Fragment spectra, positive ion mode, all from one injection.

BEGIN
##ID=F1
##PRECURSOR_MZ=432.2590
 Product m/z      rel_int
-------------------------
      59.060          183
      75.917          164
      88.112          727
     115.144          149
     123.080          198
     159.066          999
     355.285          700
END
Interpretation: Fragments with one fitting formula: 123.080 C8H11O+, 88.112 C5H14N+, 59.060 C2H7N2+. The spectrum may be mixed. RT 326 s. Energy setting: 30.

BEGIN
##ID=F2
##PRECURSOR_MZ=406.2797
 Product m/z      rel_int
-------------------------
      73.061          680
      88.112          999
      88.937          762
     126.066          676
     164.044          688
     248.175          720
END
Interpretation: Ion formula probably C20H40NO7+. This ion alone may not settle the call. Some main peaks are unassigned, so the spectrum may be mixed. The spectrum may be mixed. RT 326 s. Energy setting: 30.

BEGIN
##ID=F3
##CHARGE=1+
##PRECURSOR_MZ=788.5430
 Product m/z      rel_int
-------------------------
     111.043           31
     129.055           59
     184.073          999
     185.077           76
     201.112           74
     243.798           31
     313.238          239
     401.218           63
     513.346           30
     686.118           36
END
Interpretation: Probably PS 36:2, C42H78NO10P, as [M+H]+. A better scan would help confirm this. (p = 0.80). RT 326 s. Energy setting: 30.
Annotated peaks: 129.055 C6H9O3+; 184.073 C5H15NO4P+; 201.112 C10H17O4+

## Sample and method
Mass spectrometer: Thermo Orbitrap ID-X Tribrid
Method: positive mode lipidomics, C18
Run type: pooled QC
Run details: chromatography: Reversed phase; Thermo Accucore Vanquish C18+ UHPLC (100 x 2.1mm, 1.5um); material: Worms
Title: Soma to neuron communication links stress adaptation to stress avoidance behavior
